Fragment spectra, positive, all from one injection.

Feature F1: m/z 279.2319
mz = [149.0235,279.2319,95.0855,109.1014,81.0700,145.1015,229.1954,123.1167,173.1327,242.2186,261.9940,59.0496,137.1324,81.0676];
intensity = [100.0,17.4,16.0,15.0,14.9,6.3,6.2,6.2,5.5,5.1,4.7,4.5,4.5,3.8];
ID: Ion formula C18H31O2+; adduct and structure open. A better scan would help confirm this. Much of the strong signal is not assigned to this ion. Retention 25.6 min.

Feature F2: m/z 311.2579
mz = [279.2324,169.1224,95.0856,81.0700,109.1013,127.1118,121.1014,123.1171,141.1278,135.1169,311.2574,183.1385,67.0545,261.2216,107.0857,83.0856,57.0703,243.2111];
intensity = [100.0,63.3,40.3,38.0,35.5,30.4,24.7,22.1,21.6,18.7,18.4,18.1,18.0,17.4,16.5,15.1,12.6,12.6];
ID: Probably FA 18:2;O methyl ester, C19H34O3, as [M+H]+. Confidence 0.78. Retention 24.6 min.
Peak formulas, by exact mass: 311.2574: C19H35O3+ precursor; 279.2324: C18H31O2+ loss of CH4O; 261.2216: C18H29O+ loss of CH6O2; 243.2111: C18H27+ loss of CH8O3; 183.1385: C11H19O2+; 169.1224: C10H17O2+; 141.1278: C9H17O+; 135.1169: C10H15+; 127.1118: C8H15O+; 123.1171: C9H15+; 121.1014: C9H13+; 109.1013: C8H13+; 107.0857: C8H11+; 95.0856: C7H11+; 83.0856: C6H11+; 81.0700: C6H9+; 67.0545: C5H7+; 57.0703: C4H9+

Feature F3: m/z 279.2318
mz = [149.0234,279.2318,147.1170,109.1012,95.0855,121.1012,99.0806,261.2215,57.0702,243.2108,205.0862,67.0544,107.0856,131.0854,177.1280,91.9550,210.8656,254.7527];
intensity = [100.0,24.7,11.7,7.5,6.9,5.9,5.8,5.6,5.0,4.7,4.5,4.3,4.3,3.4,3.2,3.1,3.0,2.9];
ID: Ion formula C18H31O2+; adduct and structure open. A better scan would help confirm this. Much of the strong signal is not assigned to this ion. Retention 25.2 min.

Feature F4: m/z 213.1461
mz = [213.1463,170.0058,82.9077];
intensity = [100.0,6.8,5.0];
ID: Ion formula C10H22NaO3+; adduct and structure open. Another ion of the same compound would help confirm this. Retention 24.4 min.

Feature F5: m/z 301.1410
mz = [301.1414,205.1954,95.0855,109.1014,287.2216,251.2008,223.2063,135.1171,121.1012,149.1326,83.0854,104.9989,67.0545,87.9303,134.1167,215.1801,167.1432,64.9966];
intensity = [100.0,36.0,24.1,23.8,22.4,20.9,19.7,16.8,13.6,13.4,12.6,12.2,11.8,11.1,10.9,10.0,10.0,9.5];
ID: Ion formula C16H22NaO4+; adduct and structure open. Another ion of the same compound would help confirm this. Retention 25.1 min.

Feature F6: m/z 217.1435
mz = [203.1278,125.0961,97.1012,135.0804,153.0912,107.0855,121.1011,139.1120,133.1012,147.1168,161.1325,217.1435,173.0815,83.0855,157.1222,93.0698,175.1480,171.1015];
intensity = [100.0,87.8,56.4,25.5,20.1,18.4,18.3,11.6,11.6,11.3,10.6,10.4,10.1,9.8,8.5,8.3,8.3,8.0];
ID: Tentatively Dimethyl azelate, COC(=O)CCCCCCCC(=O)OC or a related isomer (C11H20O4, [M+H]+). Class: Fatty Acyls. Confidence 0.52. Retention 25.7 min.
Possible structures for C11H20O4 [M+H]+ (probability): 0.40 Dimethyl azelate, COC(=O)CCCCCCCC(=O)OC; 0.04 10-Methoxy-10-oxodecanoic acid, COC(=O)CCCCCCCCC(=O)O; 0.56 something else
Peak formulas, by exact mass: 217.1435: C11H21O4+ precursor; 203.1278: C10H19O4+ loss of CH2; 173.0815: C8H13O4+ loss of C3H8; 171.1015: C9H15O3+ loss of C2H6O; 157.1222: C9H17O2+ loss of C2H4O2; 153.0912: C9H13O2+ loss of C2H8O2; 139.1120: C9H15O+ loss of C2H6O3; 135.0804: C9H11O+ loss of C2H10O3; 133.1012: C10H13+ loss of CH8O4; 125.0961: C8H13O+ loss of C3H8O3; 121.1011: C9H13+ loss of C2H8O4; 107.0855: C8H11+; 97.1012: C7H13+; 93.0698: C7H9+; 83.0855: C6H11+

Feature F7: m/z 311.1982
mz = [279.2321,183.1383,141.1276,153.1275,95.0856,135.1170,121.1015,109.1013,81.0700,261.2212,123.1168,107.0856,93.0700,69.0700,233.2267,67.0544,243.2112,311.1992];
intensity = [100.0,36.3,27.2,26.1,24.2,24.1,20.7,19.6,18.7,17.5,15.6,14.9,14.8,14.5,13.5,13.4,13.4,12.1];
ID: Ion formula C19H28NaO2+; adduct and structure open. Another ion of the same compound would help confirm this. Confidence 0.95. Retention 24.8 min.
Peak formulas, by exact mass: 311.1992: C19H28NaO2+ precursor; 243.2112: C18H27+ loss of CHNaO2; 183.1383: C11H19O2+; 153.1275: C10H17O+; 141.1276: C9H17O+; 135.1170: C10H15+; 123.1168: C9H15+; 121.1015: C9H13+; 109.1013: C8H13+; 107.0856: C8H11+; 95.0856: C7H11+; 93.0700: C7H9+; 81.0700: C6H9+; 69.0700: C5H9+; 67.0544: C5H7+

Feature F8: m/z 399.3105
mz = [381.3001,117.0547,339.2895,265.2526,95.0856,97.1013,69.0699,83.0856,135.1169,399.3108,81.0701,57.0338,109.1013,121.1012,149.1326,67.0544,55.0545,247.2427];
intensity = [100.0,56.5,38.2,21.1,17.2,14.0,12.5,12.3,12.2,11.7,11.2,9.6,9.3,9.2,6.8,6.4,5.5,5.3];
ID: Best ion formula, uncertain: C23H43O5+. Retention 24.8 min.
Peak formulas, by exact mass: 399.3108: C23H43O5+ precursor; 381.3001: C23H41O4+ loss of H2O; 339.2895: C21H39O3+ loss of C2H4O2; 265.2526: C18H33O+; 247.2427: C18H31+; 149.1326: C11H17+; 135.1169: C10H15+; 121.1012: C9H13+; 117.0547: C5H9O3+; 109.1013: C8H13+; 97.1013: C7H13+; 95.0856: C7H11+; 83.0856: C6H11+; 81.0701: C6H9+; 69.0699: C5H9+; 67.0544: C5H7+; 57.0338: C3H5O+; 55.0545: C4H7+

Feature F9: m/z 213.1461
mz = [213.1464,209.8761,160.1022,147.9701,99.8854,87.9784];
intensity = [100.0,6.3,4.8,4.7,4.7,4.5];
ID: Ion formula C10H22NaO3+; adduct and structure open. Another ion of the same compound would help confirm this. Retention 25.8 min.

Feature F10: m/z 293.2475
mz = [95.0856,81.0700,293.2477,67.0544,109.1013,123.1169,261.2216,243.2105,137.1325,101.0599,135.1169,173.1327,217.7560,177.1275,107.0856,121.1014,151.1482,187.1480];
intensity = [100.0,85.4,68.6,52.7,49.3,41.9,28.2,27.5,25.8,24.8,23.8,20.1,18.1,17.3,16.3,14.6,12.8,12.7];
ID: Tentatively the lipid FA 18:3 methyl ester (C19H32O2, [M+H]+). Confidence 0.82. Retention 26.0 min.
Peak formulas, by exact mass: 293.2477: C19H33O2+ precursor; 261.2216: C18H29O+ loss of CH4O; 243.2105: C18H27+ loss of CH6O2; 177.1275: C12H17O+; 151.1482: C11H19+; 137.1325: C10H17+; 135.1169: C10H15+; 123.1169: C9H15+; 121.1014: C9H13+; 109.1013: C8H13+; 107.0856: C8H11+; 101.0599: C5H9O2+; 95.0856: C7H11+; 81.0700: C6H9+; 67.0544: C5H7+

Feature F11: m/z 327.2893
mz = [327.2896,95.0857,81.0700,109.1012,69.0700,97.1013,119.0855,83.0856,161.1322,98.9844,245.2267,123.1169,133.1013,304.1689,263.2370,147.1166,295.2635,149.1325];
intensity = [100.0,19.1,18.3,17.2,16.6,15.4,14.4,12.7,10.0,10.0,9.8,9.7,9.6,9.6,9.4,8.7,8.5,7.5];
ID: C20H39O3+; most likely C20H38O3 as [M+H]+. No structure assigned. Confidence 0.77. Retention 24.4 min.
Peak formulas, by exact mass: 327.2896: C20H39O3+ precursor; 295.2635: C19H35O2+ loss of CH4O; 263.2370: C18H31O+ loss of C2H8O2; 245.2267: C18H29+ loss of C2H10O3; 161.1322: C12H17+; 149.1325: C11H17+; 147.1166: C11H15+; 133.1013: C10H13+; 123.1169: C9H15+; 119.0855: C9H11+; 109.1012: C8H13+; 97.1013: C7H13+; 95.0857: C7H11+; 83.0856: C6H11+; 81.0700: C6H9+; 69.0700: C5H9+

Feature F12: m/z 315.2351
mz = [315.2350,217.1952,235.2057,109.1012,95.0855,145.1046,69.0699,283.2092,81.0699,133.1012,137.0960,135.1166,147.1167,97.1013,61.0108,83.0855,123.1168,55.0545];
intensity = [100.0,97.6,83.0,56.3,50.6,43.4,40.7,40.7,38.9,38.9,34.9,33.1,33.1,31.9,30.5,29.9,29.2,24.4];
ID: Mass differences fit CH4O to 283.2092. Tentative formulas, best first: C18H35O2S+ (score 0.89, explains 100%). If C18H35O2S+: fragments: 283.2092 C17H31OS+, 235.2057 C16H27O+, 217.1952 C16H25+, 147.1167 C11H15+, 145.1046 C8H17S+, 137.0960 C9H13O+, 135.1166 C10H15+, 133.1012 C10H13+, 123.1168 C9H15+, 109.1012 C8H13+, 97.1013 C7H13+, 95.0855 C7H11+, 83.0855 C6H11+, 81.0699 C6H9+, 69.0699 C5H9+, 61.0108 C2H5S+, 55.0545 C4H7+. Retention 26.1 min.

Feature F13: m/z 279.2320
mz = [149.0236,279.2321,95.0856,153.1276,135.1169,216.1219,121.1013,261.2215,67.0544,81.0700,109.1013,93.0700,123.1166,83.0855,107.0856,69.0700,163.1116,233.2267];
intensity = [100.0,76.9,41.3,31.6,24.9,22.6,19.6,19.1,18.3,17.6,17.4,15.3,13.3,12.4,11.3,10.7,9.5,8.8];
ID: Ion formula C18H31O2+; adduct and structure open. Class: Fatty Acyls. Confidence 1.00. Retention 24.7 min.
Peak formulas, by exact mass: 279.2321: C18H31O2+ precursor; 261.2215: C18H29O+ loss of H2O; 233.2267: C17H29+ loss of CH2O2; 163.1116: C11H15O+; 153.1276: C10H17O+; 135.1169: C10H15+; 123.1166: C9H15+; 121.1013: C9H13+; 109.1013: C8H13+; 107.0856: C8H11+; 95.0856: C7H11+; 93.0700: C7H9+; 83.0855: C6H11+; 81.0700: C6H9+; 69.0700: C5H9+; 67.0544: C5H7+

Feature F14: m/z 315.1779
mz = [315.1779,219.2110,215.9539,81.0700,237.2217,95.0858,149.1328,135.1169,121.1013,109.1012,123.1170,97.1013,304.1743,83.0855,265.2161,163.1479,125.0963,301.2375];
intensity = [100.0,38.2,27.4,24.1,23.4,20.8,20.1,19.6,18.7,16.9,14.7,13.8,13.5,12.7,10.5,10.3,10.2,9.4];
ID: Low-mass fragments fit 163.1479 C12H19+, 149.1328 C11H17+, 135.1169 C10H15+, 125.0963 C8H13O+, 123.1170 C9H15+, 121.1013 C9H13+, 109.1012 C8H13+, 97.1013 C7H13+, 95.0858 C7H11+, 83.0855 C6H11+, 81.0700 C6H9+. Retention 25.8 min.

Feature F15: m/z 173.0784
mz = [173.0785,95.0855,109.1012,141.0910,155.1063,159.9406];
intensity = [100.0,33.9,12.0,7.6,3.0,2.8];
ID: Best ion formula, uncertain: C6H14NaO4+. The call may need more than this one scan. Retention 26.3 min.

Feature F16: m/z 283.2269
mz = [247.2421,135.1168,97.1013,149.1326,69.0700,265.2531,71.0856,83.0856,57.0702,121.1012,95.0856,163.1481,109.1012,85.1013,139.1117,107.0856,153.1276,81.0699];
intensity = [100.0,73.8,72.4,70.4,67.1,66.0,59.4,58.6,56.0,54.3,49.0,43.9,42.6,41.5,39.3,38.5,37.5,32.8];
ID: Best ion formula, uncertain: C17H31O3+. Confidence 0.84. Retention 24.6 min.
Peak formulas, by exact mass: 163.1481: C12H19+; 153.1276: C10H17O+; 149.1326: C11H17+; 139.1117: C9H15O+; 135.1168: C10H15+; 121.1012: C9H13+; 109.1012: C8H13+; 107.0856: C8H11+; 97.1013: C7H13+; 95.0856: C7H11+; 85.1013: C6H13+; 83.0856: C6H11+; 81.0699: C6H9+; 71.0856: C5H11+; 69.0700: C5H9+; 57.0702: C4H9+

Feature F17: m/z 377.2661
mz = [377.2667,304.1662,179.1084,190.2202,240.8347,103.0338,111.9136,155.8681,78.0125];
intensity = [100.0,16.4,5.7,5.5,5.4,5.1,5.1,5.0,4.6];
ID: Best ion formula, uncertain: C21H38NaO4+. Another ion of the same compound would help confirm this. Retention 24.5 min.

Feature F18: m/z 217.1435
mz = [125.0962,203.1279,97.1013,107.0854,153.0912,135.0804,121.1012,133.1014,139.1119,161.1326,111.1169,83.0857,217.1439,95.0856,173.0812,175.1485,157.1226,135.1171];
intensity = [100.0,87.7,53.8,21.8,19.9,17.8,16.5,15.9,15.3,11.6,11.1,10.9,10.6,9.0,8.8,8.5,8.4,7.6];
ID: Tentatively Dimethyl azelate, COC(=O)CCCCCCCC(=O)OC or a related isomer (C11H20O4, [M+H]+). Class: Fatty Acyls. Confidence 0.52. Retention 25.3 min.
Possible structures for C11H20O4 [M+H]+ (probability): 0.39 Dimethyl azelate, COC(=O)CCCCCCCC(=O)OC; 0.04 10-Methoxy-10-oxodecanoic acid, COC(=O)CCCCCCCCC(=O)O; 0.57 something else
Peak formulas, by exact mass: 217.1439: C11H21O4+ precursor; 203.1279: C10H19O4+ loss of CH2; 173.0812: C8H13O4+ loss of C3H8; 157.1226: C9H17O2+ loss of C2H4O2; 153.0912: C9H13O2+ loss of C2H8O2; 139.1119: C9H15O+ loss of C2H6O3; 135.1171: C10H15+ loss of CH6O4; 135.0804: C9H11O+ loss of C2H10O3; 133.1014: C10H13+ loss of CH8O4; 125.0962: C8H13O+ loss of C3H8O3; 121.1012: C9H13+ loss of C2H8O4; 111.1169: C8H15+; 107.0854: C8H11+; 97.1013: C7H13+; 95.0856: C7H11+; 83.0857: C6H11+

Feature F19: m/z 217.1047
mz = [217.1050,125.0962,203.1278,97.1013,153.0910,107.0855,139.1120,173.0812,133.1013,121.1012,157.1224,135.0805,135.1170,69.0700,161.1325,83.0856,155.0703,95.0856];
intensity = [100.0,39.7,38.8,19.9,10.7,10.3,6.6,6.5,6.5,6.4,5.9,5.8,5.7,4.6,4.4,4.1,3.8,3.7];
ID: Low-mass fragments fit 173.0812 C8H13O4+, 133.1013 C10H13+, 107.0855 C8H11+. Retention 25.3 min.

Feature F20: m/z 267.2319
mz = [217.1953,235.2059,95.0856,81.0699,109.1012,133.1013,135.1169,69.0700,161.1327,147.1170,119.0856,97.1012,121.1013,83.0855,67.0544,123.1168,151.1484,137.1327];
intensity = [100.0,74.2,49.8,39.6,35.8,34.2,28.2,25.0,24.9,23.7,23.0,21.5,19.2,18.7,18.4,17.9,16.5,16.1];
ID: Tentatively the lipid FA 16:1;O methyl ester (C17H32O3, [M+H-H2O]+). Confidence 0.55. Retention 25.3 min.
Peak formulas, by exact mass: 235.2059: C16H27O+ loss of CH4O; 217.1953: C16H25+ loss of CH6O2; 151.1484: C11H19+; 137.1327: C10H17+; 135.1169: C10H15+; 133.1013: C10H13+; 123.1168: C9H15+; 121.1013: C9H13+; 119.0856: C9H11+; 109.1012: C8H13+; 97.1012: C7H13+; 95.0856: C7H11+; 83.0855: C6H11+; 81.0699: C6H9+; 69.0700: C5H9+; 67.0544: C5H7+

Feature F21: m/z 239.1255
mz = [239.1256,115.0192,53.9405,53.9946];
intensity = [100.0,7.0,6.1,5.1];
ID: Ion formula C11H20NaO4+; adduct and structure open. Another ion of the same compound would help confirm this. Retention 26.4 min.

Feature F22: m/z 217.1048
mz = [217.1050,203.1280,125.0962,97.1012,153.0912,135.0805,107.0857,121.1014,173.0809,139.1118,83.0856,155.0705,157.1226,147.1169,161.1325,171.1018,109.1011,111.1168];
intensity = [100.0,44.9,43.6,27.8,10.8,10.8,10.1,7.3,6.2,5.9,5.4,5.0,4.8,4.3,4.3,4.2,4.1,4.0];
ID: Low-mass fragments fit 173.0809 C8H13O4+, 107.0857 C8H11+. Retention 25.7 min.

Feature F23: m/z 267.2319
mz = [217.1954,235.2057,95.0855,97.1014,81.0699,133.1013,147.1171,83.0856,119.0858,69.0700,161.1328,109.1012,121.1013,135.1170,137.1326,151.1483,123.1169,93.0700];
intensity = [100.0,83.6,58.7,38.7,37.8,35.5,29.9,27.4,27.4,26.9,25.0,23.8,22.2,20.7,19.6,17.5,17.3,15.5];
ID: Tentatively the lipid FA 16:1;O methyl ester (C17H32O3, [M+H-H2O]+). Confidence 0.55. Retention 25.7 min.
Peak formulas, by exact mass: 235.2057: C16H27O+ loss of CH4O; 217.1954: C16H25+ loss of CH6O2; 151.1483: C11H19+; 137.1326: C10H17+; 135.1170: C10H15+; 133.1013: C10H13+; 123.1169: C9H15+; 121.1013: C9H13+; 119.0858: C9H11+; 109.1012: C8H13+; 97.1014: C7H13+; 95.0855: C7H11+; 93.0700: C7H9+; 83.0856: C6H11+; 81.0699: C6H9+; 69.0700: C5H9+

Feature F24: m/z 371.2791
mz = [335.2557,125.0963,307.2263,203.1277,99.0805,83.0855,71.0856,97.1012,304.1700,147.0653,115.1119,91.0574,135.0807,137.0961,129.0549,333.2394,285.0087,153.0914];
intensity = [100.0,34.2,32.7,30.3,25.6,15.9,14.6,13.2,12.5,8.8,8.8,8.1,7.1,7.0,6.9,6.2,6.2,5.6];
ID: Low-mass fragments fit 153.0914 C9H13O2+, 147.0653 C6H11O4+, 137.0961 C9H13O+, 135.0807 C9H11O+, 129.0549 C6H9O3+, 125.0963 C8H13O+, 115.1119 C7H15O+, 99.0805 C6H11O+, 97.1012 C7H13+, 83.0855 C6H11+, 71.0856 C5H11+. Retention 25.1 min.

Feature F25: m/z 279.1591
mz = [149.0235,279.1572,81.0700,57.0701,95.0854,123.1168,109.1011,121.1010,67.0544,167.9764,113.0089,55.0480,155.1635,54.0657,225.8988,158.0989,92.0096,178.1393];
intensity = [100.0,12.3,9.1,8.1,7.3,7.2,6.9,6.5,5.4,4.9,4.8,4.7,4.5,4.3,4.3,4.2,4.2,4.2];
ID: C16H23O4+; most likely C16H22O4 as [M+H]+. No structure assigned. Class: Benzene and substituted derivatives. Confidence 0.95. Retention 25.0 min.
Possible structures for C16H22O4 [M+H]+ (probability): 0.30 Dibutyl phthalate, CCCCOC(=O)c1ccccc1C(=O)OCCCC; 0.08 Diisobutyl phthalate, CC(C)COC(=O)c1ccccc1C(=O)OCC(C)C; 0.62 something else
Peak formulas, by exact mass: 279.1572: C16H23O4+ precursor; 149.0235: C8H5O3+; 123.1168: C9H15+; 121.1010: C9H13+; 109.1011: C8H13+; 95.0854: C7H11+; 81.0700: C6H9+; 67.0544: C5H7+; 57.0701: C4H9+

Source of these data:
Listed for the study as a whole: Synechococcus, environmental samples
MS platform: Q Exactive HF
Preparation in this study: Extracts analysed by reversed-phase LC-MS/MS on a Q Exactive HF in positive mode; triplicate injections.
Method: positive mode LC-MS/MS, Q Exactive HF
Project: DOM Interlab-LCMS 2021 - Lab24
Keywords: InterLab Study, DOM
